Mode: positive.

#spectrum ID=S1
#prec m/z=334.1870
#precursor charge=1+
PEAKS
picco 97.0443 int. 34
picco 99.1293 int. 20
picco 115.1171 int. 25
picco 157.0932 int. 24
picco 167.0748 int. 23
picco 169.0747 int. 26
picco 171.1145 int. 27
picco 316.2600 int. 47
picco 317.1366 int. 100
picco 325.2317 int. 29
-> Composition C15H28NO7+; not identified further. This scan alone may not settle the call. Some main peaks are unassigned, so the spectrum may be mixed. Retention 4.9 min.

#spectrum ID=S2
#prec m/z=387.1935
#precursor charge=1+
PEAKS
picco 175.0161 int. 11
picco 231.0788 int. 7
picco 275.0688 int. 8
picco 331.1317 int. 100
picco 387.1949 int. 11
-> Mass differences fit C4H8 to 331.1317. Tentative formulas, best first: C19H32O6P+ (score 0.58, explains 100%); C24H28NaO3+ (score 0.09, explains 100%). Assuming C19H32O6P+: main product ions: 331.1317 C15H24O6P+, 275.0688 C11H16O6P+, 231.0788 C10H16O4P+, 175.0161 C6H8O4P+. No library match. Retention 4.7 min.

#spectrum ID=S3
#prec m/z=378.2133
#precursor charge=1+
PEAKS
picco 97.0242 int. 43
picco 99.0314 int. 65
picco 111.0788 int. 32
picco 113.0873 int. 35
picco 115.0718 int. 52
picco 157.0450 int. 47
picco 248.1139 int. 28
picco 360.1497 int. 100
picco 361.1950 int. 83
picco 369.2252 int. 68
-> No formula scored well. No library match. Retention 4.5 min.

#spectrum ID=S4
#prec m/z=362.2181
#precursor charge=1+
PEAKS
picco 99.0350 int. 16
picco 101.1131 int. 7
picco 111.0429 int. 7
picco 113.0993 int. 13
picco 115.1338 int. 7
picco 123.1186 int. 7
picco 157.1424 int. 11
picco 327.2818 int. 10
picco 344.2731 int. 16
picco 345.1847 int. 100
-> Composition C17H32NO7+; not identified further. This scan alone may not settle the call. Some main peaks are unassigned, so the spectrum may be mixed. Retention 4.3 min.

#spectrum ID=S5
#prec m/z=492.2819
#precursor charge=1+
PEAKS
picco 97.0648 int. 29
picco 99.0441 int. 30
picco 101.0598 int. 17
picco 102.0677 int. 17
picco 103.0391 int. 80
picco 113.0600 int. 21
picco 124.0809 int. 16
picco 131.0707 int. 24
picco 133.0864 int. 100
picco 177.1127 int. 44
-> Best ion formula, uncertain: C23H42NO10+. This scan alone may not settle the call. (p = 0.83). Retention 4.6 min.
Peaks: 177.1127 C8H17O4+; 133.0864 C6H13O3+; 131.0707 C6H11O3+; 113.0600 C6H9O2+; 103.0391 C4H7O3+; 101.0598 C5H9O2+; 99.0441 C5H7O2+; 97.0648 C6H9O+

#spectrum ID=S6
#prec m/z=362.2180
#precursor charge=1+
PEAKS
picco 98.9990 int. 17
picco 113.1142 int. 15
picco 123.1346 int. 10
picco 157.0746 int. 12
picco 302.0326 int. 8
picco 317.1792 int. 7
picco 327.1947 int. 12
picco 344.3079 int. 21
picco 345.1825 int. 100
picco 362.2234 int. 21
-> Composition C17H32NO7+; not identified further. This scan alone may not settle the call. Some main peaks are unassigned, so the spectrum may be mixed. Retention 4.7 min.

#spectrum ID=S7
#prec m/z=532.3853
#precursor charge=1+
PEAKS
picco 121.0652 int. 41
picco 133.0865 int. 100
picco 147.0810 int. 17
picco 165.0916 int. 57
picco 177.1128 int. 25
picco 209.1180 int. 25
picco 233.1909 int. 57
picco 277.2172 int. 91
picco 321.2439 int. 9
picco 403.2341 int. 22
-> Likely CC(C)(C)CC(C)(C)c1ccc(OCCOCCOCCOCCOCCOCCOCCO)cc1 (C28H50O8, [M+NH4]+). (p = 0.74). Retention 5.9 min.
Peaks: 403.2341 C20H35O8+ (piece *c1ccc(OCCOCCOCCOCCOCCOCCOCCO)cc1); 277.2172 C18H29O2+ (piece *CCOCCOc1ccc(C(C)(C)CC(C)(C)C)cc1); 233.1909 C16H25O+ (piece *CCOc1ccc(C(C)(C)CC(C)(C)C)cc1); 209.1180 C12H17O3+; 165.0916 C10H13O2+; 147.0810 C10H11O+; 121.0652 C8H9O+
Structure candidates for C28H50O8 [M+NH4]+, most likely first: CC(C)(C)CC(C)(C)c1ccc(OCCOCCOCCOCCOCCOCCOCCO)cc1 (74%); other (26%)

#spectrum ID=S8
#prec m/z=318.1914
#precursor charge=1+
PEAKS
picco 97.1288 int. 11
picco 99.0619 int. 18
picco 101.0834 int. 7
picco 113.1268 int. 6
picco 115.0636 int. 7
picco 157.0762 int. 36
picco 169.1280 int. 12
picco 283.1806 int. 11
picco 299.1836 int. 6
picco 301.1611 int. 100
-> Composition C15H28NO6+; not identified further. This scan alone may not settle the call. Retention 5.0 min.

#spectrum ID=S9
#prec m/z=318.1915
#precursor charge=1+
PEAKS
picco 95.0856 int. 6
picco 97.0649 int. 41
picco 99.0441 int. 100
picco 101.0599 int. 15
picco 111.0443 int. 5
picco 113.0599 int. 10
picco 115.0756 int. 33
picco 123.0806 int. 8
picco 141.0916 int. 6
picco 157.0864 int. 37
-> Ion C15H28NO6+, likely [M+NH4]+ of C15H24O6; structure open. (p = 0.88). Retention 4.3 min.
Peaks: 157.0864 C8H13O3+; 141.0916 C8H13O2+; 123.0806 C8H11O+; 115.0756 C6H11O2+; 113.0599 C6H9O2+; 111.0443 C6H7O2+; 101.0599 C5H9O2+; 99.0441 C5H7O2+; 97.0649 C6H9O+; 95.0856 C7H11+
Structure candidates for C15H24O6 [M+NH4]+, most likely first: CC=COC1C(C2COC(C)(C)O2)OC2OC(C)(C)OC21 (11%); other (89%)

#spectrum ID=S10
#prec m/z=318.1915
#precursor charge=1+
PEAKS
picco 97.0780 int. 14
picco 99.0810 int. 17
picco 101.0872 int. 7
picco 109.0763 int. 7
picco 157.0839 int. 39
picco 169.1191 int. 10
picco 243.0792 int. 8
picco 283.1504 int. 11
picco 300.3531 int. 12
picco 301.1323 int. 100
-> Composition C15H28NO6+; not identified further. This scan alone may not settle the call. Some main peaks are unassigned, so the spectrum may be mixed. Retention 4.4 min.

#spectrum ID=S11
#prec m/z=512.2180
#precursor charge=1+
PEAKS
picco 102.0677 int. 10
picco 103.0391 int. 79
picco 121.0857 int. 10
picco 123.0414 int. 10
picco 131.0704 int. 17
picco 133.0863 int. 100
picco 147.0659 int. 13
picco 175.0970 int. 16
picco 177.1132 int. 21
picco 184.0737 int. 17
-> Small ions: 133.0863 C6H13O3+, 131.0704 C6H11O3+, 121.0857 C5H13O3+, 103.0391 C4H7O3+. Tentative formulas, best first: C30H30N3O5+ (score 0.34, explains 86%). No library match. Retention 4.6 min.

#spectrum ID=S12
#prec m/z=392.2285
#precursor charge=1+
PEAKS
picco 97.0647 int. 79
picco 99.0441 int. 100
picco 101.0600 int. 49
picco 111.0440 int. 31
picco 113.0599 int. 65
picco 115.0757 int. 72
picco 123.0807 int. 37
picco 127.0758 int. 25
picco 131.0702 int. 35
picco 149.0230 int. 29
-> Best ion formula, uncertain: C18H34NO8+. (p = 0.64). Retention 4.8 min.
Peaks: 149.0230 C8H5O3+; 131.0702 C6H11O3+; 127.0758 C7H11O2+; 123.0807 C8H11O+; 115.0757 C6H11O2+; 113.0599 C6H9O2+; 111.0440 C6H7O2+; 101.0600 C5H9O2+; 99.0441 C5H7O2+; 97.0647 C6H9O+

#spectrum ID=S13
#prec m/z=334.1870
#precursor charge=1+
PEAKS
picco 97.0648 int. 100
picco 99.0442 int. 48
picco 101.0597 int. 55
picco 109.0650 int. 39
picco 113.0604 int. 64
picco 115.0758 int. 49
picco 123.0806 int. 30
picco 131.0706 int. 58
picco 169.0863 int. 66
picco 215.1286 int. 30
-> Ion C15H28NO7+, likely [M+NH4]+ of C15H24O7; structure open. This scan alone may not settle the call. (p = 0.75). Retention 5.1 min.
Peaks: 215.1286 C11H19O4+; 169.0863 C9H13O3+; 131.0706 C6H11O3+; 123.0806 C8H11O+; 115.0758 C6H11O2+; 113.0604 C6H9O2+; 109.0650 C7H9O+; 101.0597 C5H9O2+; 99.0442 C5H7O2+; 97.0648 C6H9O+

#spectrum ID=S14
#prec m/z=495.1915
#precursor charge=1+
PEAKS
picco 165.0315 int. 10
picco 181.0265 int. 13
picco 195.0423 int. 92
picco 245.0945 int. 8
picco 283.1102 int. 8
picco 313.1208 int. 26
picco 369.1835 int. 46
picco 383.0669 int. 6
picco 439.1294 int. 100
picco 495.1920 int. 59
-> Mass differences fit C4H8 to 439.1294. Tentative formulas, best first: C21H37O9P2+ (score 0.84, explains 100%). If right, neutral C21H36O9P2, [M+H]+. Assuming C21H37O9P2+: fragment formulas: 439.1294 C17H29O9P2+, 383.0669 C13H21O9P2+, 369.1835 C19H30O5P+, 313.1208 C15H22O5P+, 283.1102 C14H20O4P+, 245.0945 C11H18O4P+, 195.0423 C6H12O5P+, 181.0265 C5H10O5P+, 165.0315 C5H10O4P+. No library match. Retention 4.6 min.

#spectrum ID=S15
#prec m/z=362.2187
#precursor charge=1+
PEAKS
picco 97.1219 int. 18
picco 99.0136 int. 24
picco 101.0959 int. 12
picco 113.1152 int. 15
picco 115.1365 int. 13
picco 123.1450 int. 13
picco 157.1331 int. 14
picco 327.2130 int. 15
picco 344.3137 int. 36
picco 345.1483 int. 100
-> Best ion formula, uncertain: C17H32NO7+. This scan alone may not settle the call. Some main peaks are unassigned, so the spectrum may be mixed. Retention 5.1 min.

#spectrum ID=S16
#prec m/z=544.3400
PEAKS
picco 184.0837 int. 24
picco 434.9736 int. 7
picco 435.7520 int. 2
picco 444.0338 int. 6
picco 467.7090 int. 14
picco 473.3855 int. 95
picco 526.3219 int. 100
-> Best ion formula, uncertain: C28H51NO7P+. Some main peaks are unassigned, so the spectrum may be mixed. Retention 6.7 min.

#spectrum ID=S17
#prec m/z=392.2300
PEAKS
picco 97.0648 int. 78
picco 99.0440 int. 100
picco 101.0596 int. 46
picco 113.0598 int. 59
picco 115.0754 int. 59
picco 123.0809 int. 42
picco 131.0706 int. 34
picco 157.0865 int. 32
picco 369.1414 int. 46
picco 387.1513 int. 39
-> Best ion formula, uncertain: C18H34NO8+. (p = 0.64). Retention 4.6 min.
Peaks: 157.0865 C8H13O3+; 131.0706 C6H11O3+; 123.0809 C8H11O+; 115.0754 C6H11O2+; 113.0598 C6H9O2+; 101.0596 C5H9O2+; 99.0440 C5H7O2+; 97.0648 C6H9O+

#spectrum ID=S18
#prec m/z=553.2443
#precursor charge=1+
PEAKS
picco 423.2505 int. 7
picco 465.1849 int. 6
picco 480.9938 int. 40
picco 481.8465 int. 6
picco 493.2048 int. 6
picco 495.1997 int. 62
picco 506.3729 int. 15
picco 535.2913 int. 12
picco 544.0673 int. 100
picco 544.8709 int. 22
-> Best ion formula, uncertain: C29H38NaO9+. This scan alone may not settle the call. Some main peaks are unassigned, so the spectrum may be mixed. Retention 4.4 min.

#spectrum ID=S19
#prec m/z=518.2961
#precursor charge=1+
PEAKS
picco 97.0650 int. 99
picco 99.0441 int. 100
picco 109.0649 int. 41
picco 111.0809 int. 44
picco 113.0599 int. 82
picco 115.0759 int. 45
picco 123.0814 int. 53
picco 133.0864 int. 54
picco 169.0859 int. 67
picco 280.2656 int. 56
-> Best ion formula, uncertain: C25H44NO10+. (p = 0.52). Retention 4.8 min.
Peaks: 169.0859 C9H13O3+; 133.0864 C6H13O3+; 123.0814 C8H11O+; 115.0759 C6H11O2+; 113.0599 C6H9O2+; 111.0809 C7H11O+; 109.0649 C7H9O+; 99.0441 C5H7O2+; 97.0650 C6H9O+
Structure candidates for C25H43NO10 [M+H]+, most likely first: Mycalamide B, C=C1CC(OC)(C(O)C(=O)NC2OCOC3C2OC(CC(CO)OC)C(C)(C)C3OC)OC(C)C1C (34%); C=C1CC(OC)(C(O)C(=O)NC2OCOC3C2OC(CC(O)COC)C(C)(C)C3OC)OC(C)C1C (3%); other (63%)

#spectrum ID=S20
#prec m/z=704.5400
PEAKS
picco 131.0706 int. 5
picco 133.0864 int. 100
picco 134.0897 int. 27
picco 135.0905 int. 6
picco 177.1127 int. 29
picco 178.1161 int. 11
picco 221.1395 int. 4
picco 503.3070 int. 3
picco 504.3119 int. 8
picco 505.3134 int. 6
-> Small ions: 133.0864 C6H13O3+, 131.0706 C6H11O3+. No formula scored well. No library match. Retention 7.3 min.

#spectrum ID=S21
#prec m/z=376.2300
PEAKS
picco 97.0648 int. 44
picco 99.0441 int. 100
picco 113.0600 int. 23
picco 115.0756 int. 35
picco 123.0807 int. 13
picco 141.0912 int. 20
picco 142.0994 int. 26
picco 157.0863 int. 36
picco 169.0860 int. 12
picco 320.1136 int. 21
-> Tentative formulas, best first: C16H35NNaO7+ (score 0.76, explains 88%). If right, neutral C16H35NO7, [M+Na]+. Assuming C16H35NNaO7+: main product ions: 169.0860 C9H13O3+, 157.0863 C8H13O3+, 141.0912 C8H13O2+, 123.0807 C8H11O+, 115.0756 C6H11O2+, 113.0600 C6H9O2+, 99.0441 C5H7O2+, 97.0648 C6H9O+. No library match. Retention 4.8 min.

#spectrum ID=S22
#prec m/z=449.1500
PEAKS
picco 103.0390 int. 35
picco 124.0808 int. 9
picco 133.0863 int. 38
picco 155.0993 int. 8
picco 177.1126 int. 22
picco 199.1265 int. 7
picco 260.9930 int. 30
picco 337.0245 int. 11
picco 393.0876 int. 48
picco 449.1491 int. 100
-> Mass differences fit C4H8 to 393.0876. Small ions: 133.0863 C6H13O3+, 103.0390 C4H7O3+. No formula scored well. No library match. Retention 5.2 min.

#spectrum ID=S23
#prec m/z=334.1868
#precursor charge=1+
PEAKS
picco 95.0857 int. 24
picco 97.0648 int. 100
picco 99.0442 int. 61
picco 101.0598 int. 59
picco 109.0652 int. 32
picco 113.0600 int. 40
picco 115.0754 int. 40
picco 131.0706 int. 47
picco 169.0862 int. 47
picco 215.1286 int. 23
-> Ion C15H28NO7+, likely [M+NH4]+ of C15H24O7; structure open. This scan alone may not settle the call. (p = 0.75). Retention 4.7 min.
Peaks: 215.1286 C11H19O4+; 169.0862 C9H13O3+; 131.0706 C6H11O3+; 115.0754 C6H11O2+; 113.0600 C6H9O2+; 109.0652 C7H9O+; 101.0598 C5H9O2+; 99.0442 C5H7O2+; 97.0648 C6H9O+; 95.0857 C7H11+

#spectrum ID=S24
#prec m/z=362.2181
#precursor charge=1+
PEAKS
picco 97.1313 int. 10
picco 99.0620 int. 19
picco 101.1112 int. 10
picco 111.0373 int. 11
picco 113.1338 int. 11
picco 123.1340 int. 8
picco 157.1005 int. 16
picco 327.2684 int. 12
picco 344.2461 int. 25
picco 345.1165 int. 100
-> Composition C17H32NO7+; not identified further. This scan alone may not settle the call. Some main peaks are unassigned, so the spectrum may be mixed. Retention 4.9 min.

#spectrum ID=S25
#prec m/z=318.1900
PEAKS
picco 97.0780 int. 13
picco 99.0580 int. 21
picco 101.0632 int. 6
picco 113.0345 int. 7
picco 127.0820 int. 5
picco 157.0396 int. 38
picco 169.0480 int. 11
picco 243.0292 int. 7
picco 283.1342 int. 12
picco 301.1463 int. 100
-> Composition C15H28NO6+; not identified further. This scan alone may not settle the call. Some main peaks are unassigned, so the spectrum may be mixed. Retention 4.5 min.

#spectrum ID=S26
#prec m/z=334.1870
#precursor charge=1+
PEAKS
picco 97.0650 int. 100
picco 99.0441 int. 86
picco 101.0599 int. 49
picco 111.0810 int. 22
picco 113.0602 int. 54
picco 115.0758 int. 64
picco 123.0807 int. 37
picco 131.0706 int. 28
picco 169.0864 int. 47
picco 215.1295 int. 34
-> Ion C15H28NO7+, likely [M+NH4]+ of C15H24O7; structure open. This scan alone may not settle the call. (p = 0.74). Retention 4.9 min.
Peaks: 169.0864 C9H13O3+; 131.0706 C6H11O3+; 123.0807 C8H11O+; 115.0758 C6H11O2+; 113.0602 C6H9O2+; 111.0810 C7H11O+; 101.0599 C5H9O2+; 99.0441 C5H7O2+; 97.0650 C6H9O+

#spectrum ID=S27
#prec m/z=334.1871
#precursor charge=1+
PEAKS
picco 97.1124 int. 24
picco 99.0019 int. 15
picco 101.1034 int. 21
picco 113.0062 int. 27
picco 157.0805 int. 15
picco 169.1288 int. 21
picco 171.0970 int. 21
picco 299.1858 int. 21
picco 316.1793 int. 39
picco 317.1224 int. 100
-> Best ion formula, uncertain: C15H28NO7+. This scan alone may not settle the call. Some main peaks are unassigned, so the spectrum may be mixed. Retention 4.5 min.

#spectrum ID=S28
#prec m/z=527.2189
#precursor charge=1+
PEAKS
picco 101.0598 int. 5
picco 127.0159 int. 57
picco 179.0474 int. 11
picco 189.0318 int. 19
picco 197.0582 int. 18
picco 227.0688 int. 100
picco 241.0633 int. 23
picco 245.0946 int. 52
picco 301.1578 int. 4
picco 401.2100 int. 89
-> Ion C22H41O10P2+, likely [M+H]+ of C22H40O10P2; structure open. (p = 0.81). Retention 4.4 min.
Peaks: 401.2100 C20H34O6P+; 245.0946 C11H18O4P+; 241.0633 C11H14O4P+; 227.0688 C7H16O6P+; 197.0582 C6H14O5P+; 189.0318 C7H10O4P+; 179.0474 C6H12O4P+; 127.0159 C2H8O4P+; 101.0598 C5H9O2+
Structure candidates for C22H40O10P2 [M+H]+, most likely first: COP(=O)(OC)OCC(CO)(CO)COP(=O)(OC)Oc1ccc(C(C)(C)C)cc1C(C)(C)C (in silico) (14%); other (86%)

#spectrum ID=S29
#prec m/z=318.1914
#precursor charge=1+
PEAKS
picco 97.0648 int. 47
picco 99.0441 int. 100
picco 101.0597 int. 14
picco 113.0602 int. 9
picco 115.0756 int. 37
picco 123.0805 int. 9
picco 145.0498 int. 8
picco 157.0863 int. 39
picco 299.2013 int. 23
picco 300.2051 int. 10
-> Ion C15H28NO6+, likely [M+NH4]+ of C15H24O6; structure open. (p = 0.86). Retention 5.0 min.
Peaks: 157.0863 C8H13O3+; 145.0498 C6H9O4+; 123.0805 C8H11O+; 115.0756 C6H11O2+; 113.0602 C6H9O2+; 101.0597 C5H9O2+; 99.0441 C5H7O2+; 97.0648 C6H9O+
Structure candidates for C15H24O6 [M+NH4]+, most likely first: CC=COC1C(C2COC(C)(C)O2)OC2OC(C)(C)OC21 (11%); other (89%)

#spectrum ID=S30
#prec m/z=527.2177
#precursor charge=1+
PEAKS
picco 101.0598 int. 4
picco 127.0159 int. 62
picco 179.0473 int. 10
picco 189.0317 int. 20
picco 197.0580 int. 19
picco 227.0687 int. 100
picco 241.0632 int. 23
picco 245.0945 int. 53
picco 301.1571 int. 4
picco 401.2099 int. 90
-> Ion C22H41O10P2+, likely [M+H]+ of C22H40O10P2; structure open. (p = 0.81). Retention 4.6 min.
Peaks: 401.2099 C20H34O6P+; 245.0945 C11H18O4P+; 241.0632 C11H14O4P+; 227.0687 C7H16O6P+; 197.0580 C6H14O5P+; 189.0317 C7H10O4P+; 179.0473 C6H12O4P+; 127.0159 C2H8O4P+; 101.0598 C5H9O2+
Structure candidates for C22H40O10P2 [M+H]+, most likely first: COP(=O)(OC)OCC(CO)(CO)COP(=O)(OC)Oc1ccc(C(C)(C)C)cc1C(C)(C)C (in silico) (14%); other (86%)

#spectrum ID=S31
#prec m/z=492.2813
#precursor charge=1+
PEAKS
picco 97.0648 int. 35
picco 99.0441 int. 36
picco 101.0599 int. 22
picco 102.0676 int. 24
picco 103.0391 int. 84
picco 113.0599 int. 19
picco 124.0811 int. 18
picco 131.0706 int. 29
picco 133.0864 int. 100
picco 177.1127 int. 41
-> Composition C23H42NO10+; not identified further. This scan alone may not settle the call. (p = 0.90). Retention 4.5 min.
Peaks: 177.1127 C8H17O4+; 133.0864 C6H13O3+; 131.0706 C6H11O3+; 113.0599 C6H9O2+; 103.0391 C4H7O3+; 101.0599 C5H9O2+; 99.0441 C5H7O2+; 97.0648 C6H9O+

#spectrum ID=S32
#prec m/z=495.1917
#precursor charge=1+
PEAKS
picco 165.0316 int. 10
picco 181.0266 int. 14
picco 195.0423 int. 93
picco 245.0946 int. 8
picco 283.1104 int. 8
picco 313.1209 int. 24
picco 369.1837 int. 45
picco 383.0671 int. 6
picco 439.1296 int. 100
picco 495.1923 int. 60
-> Mass differences fit C4H8 to 439.1296. Tentative formulas, best first: C21H37O9P2+ (score 0.82, explains 100%). If right, neutral C21H36O9P2, [M+H]+. Assuming C21H37O9P2+: fragment formulas: 439.1296 C17H29O9P2+, 383.0671 C13H21O9P2+, 369.1837 C19H30O5P+, 313.1209 C15H22O5P+, 283.1104 C14H20O4P+, 245.0946 C11H18O4P+, 195.0423 C6H12O5P+, 181.0266 C5H10O5P+, 165.0316 C5H10O4P+. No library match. Retention 4.4 min.

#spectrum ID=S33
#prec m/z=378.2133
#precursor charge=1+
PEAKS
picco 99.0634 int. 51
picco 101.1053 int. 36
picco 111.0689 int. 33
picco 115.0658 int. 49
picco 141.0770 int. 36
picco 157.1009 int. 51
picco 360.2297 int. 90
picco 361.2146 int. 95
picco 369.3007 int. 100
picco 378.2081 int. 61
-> Small ions: 157.1009 C12H13+, 141.0770 C5H9N4O+. No formula scored well. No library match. Retention 5.0 min.

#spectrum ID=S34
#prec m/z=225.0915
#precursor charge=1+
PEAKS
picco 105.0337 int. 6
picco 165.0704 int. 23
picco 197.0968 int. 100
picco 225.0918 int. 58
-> Tentatively methyl 2-hydroxy-2,2-diphenylacetate, COC(=O)C(O)(c1ccccc1)c1ccccc1 (C15H14O3, [M+H-H2O]+). (p = 0.69). Retention 4.5 min.
Peaks: 225.0918 C15H13O2+ (precursor); 197.0968 C14H13O+; 165.0704 C13H9+; 105.0337 C7H5O+
Structure candidates for C15H14O3 [M+H-H2O]+, most likely first: methyl 2-hydroxy-2,2-diphenylacetate, COC(=O)C(O)(c1ccccc1)c1ccccc1 (69%); other (31%)

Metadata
Organism: Homo sapiens
MS platform: LTQ Velos ETD
Preparation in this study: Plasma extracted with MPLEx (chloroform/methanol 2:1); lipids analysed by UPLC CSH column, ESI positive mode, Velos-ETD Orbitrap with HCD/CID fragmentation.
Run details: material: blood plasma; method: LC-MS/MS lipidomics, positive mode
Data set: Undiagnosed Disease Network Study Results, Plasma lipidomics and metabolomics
